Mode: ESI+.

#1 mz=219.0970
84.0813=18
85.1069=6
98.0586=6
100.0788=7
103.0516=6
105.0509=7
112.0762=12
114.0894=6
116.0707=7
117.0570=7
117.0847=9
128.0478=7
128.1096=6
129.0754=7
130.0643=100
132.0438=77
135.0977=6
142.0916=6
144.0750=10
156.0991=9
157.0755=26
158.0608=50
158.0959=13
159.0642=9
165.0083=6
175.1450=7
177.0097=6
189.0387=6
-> Fragments with one fitting formula: 116.0707 C5H10NO2+, 112.0762 C6H10NO+, 84.0813 C5H10N+. Retention time: 0.3 min.

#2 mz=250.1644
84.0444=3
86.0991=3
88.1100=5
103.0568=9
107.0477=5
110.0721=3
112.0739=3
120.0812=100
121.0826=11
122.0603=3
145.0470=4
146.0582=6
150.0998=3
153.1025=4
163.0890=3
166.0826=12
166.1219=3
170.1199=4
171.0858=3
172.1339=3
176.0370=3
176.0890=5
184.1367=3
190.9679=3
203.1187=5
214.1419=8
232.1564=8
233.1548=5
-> Ion formula probably C11H24NO5+. This ion alone may not settle the call. Estimated probability 0.64. Retention time: 0.5 min.
Peaks:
120.0812 = C8H10N+

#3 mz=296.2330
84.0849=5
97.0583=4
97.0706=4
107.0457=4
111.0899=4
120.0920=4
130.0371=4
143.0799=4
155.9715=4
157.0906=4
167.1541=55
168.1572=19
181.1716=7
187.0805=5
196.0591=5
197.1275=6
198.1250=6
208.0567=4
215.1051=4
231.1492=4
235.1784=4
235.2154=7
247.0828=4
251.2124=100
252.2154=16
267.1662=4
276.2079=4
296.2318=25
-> Candidate ion formulas, none certain: C16H30N3O2+ 0.17. Losses from the precursor: CH3NO to 251.2124. Fragments with one fitting formula: 167.1541 C10H19N2+. Retention time: 2.4 min.

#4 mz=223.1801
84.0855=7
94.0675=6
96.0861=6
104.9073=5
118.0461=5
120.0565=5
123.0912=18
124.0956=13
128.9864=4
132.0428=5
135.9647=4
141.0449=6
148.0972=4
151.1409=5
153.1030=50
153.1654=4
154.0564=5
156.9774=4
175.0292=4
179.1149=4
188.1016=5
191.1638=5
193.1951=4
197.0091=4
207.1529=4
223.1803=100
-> Candidate ion formulas, none certain: C13H23N2O+ 0.12. Fragments with one fitting formula: 153.1030 C8H13N2O+, 123.0912 C7H11N2+. Retention time: 2.6 min.

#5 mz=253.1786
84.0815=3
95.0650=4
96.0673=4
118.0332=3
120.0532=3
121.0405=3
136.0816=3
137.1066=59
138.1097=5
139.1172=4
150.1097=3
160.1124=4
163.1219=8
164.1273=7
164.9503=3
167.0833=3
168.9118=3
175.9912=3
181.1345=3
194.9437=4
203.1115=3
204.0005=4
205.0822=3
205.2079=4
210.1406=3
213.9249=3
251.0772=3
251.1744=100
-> Unknown. Retention time: 2.9 min.

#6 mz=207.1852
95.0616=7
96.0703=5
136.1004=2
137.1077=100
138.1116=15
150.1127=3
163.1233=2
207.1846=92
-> Ion C13H23N2+, likely [M+H]+ of C13H22N2; structure open. Estimated probability 0.84. Retention time: 3.3 min.
Peaks:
137.1077 = C8H13N2+
207.1846 = precursor

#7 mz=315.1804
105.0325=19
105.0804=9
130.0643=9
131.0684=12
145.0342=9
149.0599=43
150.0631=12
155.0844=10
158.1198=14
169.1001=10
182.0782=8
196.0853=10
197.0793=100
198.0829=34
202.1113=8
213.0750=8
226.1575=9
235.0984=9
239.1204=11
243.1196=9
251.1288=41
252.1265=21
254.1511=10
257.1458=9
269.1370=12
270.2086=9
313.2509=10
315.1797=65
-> Ion formula probably C17H23N4O2+. Retention time: 3.3 min.

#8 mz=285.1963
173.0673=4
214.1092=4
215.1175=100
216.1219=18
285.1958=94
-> Ion formula probably C18H25N2O+. Estimated probability 0.52. Retention time: 3.9 min.
Structure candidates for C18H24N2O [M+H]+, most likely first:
3-amino-6-(2,5-dimethylphenyl)-1-pentylpyridin-2-one, CCCCCn1c(-c2cc(C)ccc2C)ccc(N)c1=O: 0.15
3-amino-6-(2,4-dimethylphenyl)-1-pentylpyridin-2-one, CCCCCn1c(-c2ccc(C)cc2C)ccc(N)c1=O: 0.05
Cc1ccc(-c2ccc(N)c(=O)n2CCC(C)C)c(C)c1: 0.05
Cc1ccc(C)c(-c2ccc(N)c(=O)n2CCC(C)C)c1: 0.04
3-amino-6-(3,4-dimethylphenyl)-1-pentylpyridin-2-one, CCCCCn1c(-c2ccc(C)c(C)c2)ccc(N)c1=O: 0.03
other: 0.68
Peaks:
215.1175 = C13H15N2O+
285.1958 = precursor

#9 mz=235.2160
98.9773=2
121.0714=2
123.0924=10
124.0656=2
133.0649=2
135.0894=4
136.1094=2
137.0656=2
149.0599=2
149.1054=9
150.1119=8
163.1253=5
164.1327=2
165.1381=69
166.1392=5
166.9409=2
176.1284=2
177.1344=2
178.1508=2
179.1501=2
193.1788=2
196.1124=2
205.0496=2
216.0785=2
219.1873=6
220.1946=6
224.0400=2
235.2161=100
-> Ion C15H27N2+, likely [M+H]+ of C15H26N2; structure open. Estimated probability 0.75. Retention time: 4.0 min.
Peaks:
123.0924 = C7H11N2+
165.1381 = C10H17N2+
235.2161 = precursor

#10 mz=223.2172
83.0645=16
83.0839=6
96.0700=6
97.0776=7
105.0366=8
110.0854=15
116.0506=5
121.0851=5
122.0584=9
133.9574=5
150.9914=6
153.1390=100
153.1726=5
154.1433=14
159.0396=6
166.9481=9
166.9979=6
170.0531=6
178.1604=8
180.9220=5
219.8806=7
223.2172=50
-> Fragments with one fitting formula: 153.1390 C9H17N2+. Retention time: 4.2 min.

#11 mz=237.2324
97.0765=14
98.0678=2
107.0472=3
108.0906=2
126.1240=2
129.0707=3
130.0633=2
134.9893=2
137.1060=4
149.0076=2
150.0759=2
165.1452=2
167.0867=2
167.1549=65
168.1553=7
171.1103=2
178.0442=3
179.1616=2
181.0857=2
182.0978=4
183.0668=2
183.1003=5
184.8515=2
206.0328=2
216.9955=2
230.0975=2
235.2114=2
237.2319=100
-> Ion formula probably C15H29N2+. The call may need more than this one scan. Estimated probability 0.74. Retention time: 4.4 min.
Structure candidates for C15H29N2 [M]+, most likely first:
2-ethyl-1,3-dipentylimidazol-1-ium, CCCCCn1cc[n+](CCCCC)c1CC: 0.30
2-hexyl-1-methyl-3-pentylimidazol-1-ium, CCCCCCc1n(CCCCC)cc[n+]1C: 0.03
other: 0.67
Peaks:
97.0765 = C5H9N2+
167.1549 = C10H19N2+
237.2319 = precursor

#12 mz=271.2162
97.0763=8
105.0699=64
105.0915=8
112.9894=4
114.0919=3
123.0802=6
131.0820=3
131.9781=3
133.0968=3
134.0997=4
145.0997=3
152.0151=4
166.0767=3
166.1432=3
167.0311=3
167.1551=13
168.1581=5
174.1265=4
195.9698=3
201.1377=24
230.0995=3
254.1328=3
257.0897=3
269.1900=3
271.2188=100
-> Candidate ion formulas, none certain: C18H27N2+ 0.51. The first would be C18H26N2 as [M+H]+. Under C18H27N2+: peaks explained: 201.1377 C13H17N2+, 174.1265 C12H16N+, 167.1551 C10H19N2+, 105.0699 C8H9+, 97.0763 C5H9N2+. Retention time: 4.6 min.

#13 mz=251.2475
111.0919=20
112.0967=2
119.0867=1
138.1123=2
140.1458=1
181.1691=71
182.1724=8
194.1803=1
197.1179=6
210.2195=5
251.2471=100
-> Candidate ion formulas, none certain: C16H31N2+ 0.45. Fragments with one fitting formula: 111.0919 C6H11N2+. Retention time: 4.7 min.

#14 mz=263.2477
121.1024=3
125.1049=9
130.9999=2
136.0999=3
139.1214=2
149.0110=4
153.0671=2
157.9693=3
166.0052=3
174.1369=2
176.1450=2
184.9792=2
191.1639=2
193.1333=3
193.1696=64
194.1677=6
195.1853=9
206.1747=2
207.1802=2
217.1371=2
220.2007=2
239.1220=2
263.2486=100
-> Ion formula probably C17H31N2+. Estimated probability 0.56. Retention time: 5.0 min.
Peaks:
193.1696 = C12H21N2+
195.1853 = C12H23N2+
263.2486 = precursor

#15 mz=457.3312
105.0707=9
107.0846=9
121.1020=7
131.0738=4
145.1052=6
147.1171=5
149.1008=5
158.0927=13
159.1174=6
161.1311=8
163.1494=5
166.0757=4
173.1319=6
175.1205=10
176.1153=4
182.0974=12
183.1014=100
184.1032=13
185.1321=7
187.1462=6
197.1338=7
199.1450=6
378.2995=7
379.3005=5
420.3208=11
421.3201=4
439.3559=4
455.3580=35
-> Ion formula probably C29H45O4+. Estimated probability 0.89. Retention time: 5.2 min.
Peaks:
105.0707 = C8H9+
107.0846 = C8H11+
121.1020 = C9H13+
147.1171 = C11H15+
159.1174 = C12H15+
173.1319 = C13H17+
183.1014 = C10H15O3+
185.1321 = C14H17+
379.3005 = C27H39O+

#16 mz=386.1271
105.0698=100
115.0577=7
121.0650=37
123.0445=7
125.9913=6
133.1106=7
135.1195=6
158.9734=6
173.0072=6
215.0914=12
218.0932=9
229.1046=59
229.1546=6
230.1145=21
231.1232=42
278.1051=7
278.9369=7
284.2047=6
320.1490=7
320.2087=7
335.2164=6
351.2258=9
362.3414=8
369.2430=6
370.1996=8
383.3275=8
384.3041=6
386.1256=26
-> Ion C18H20N5O3S+, likely [M+H]+ of C18H19N5O3S; structure open. A better scan would help confirm this. Estimated probability 0.92. Retention time: 5.3 min.
Peaks:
105.0698 = C8H9+
115.0577 = C6H11S+
121.0650 = C8H9O+
123.0445 = C7H7O2+
215.0914 = C11H11N4O+
229.1046 = C15H17S+
230.1145 = C12H14N4O+•
231.1232 = C12H15N4O+
320.1490 = C18H18N5O+
386.1256 = precursor

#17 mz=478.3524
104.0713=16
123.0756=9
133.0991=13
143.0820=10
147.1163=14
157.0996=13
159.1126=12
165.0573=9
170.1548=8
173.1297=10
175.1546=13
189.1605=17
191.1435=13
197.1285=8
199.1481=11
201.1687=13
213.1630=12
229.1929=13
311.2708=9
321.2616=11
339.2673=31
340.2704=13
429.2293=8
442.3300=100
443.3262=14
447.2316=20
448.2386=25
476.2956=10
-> The ion is C28H48NO5+. Much of the strong signal is not assigned to this ion. Retention time: 5.5 min.

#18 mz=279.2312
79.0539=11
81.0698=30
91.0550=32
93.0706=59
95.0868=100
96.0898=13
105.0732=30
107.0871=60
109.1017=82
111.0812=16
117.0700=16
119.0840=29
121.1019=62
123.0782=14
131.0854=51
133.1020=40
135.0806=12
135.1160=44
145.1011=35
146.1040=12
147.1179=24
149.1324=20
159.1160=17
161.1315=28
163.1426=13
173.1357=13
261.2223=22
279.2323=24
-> The ion is C18H31O2+. Estimated probability 1.00. Retention time: 5.6 min.
Peaks:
79.0539 = C6H7+
81.0698 = C6H9+
91.0550 = C7H7+
93.0706 = C7H9+
109.1017 = C8H13+
111.0812 = C7H11O+
117.0700 = C9H9+
121.1019 = C9H13+
131.0854 = C10H11+
133.1020 = C10H13+
135.0806 = C9H11O+
135.1160 = C10H15+
145.1011 = C11H13+
149.1324 = C11H17+
161.1315 = C12H17+
261.2223 = C18H29O+
279.2323 = precursor

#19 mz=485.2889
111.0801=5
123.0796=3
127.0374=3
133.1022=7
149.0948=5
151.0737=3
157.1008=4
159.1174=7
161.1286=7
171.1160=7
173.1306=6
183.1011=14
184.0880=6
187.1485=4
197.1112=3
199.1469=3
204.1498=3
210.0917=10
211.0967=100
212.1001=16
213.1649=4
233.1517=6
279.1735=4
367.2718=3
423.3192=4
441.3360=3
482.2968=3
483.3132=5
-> Fragments with one fitting formula: 171.1160 C13H15+, 159.1174 C12H15+. Retention time: 5.7 min.

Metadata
Source: Mus musculus
Acquired on: impact
Study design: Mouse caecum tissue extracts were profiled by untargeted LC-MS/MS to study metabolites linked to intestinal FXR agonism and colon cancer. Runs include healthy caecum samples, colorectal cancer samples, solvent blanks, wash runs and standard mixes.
Sample: method: C18 RP-UHPLC, Bruker Maxis Impact, positive ESI; extract: methanol-water (1:1); health: healthy; material: caecum tissue
Study: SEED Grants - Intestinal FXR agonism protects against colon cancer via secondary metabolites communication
